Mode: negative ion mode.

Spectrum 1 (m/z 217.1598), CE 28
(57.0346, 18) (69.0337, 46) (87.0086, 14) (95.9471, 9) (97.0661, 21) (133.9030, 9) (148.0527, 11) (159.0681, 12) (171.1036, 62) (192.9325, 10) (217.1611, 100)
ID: Tentative composition C15H21O-. A better scan would help confirm this. The spectrum may be mixed. Retention time: 8 s.

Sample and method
Sample origin: Mus musculus
Instrument: Thermo Q Exactive HF hybrid Orbitrap
Sample: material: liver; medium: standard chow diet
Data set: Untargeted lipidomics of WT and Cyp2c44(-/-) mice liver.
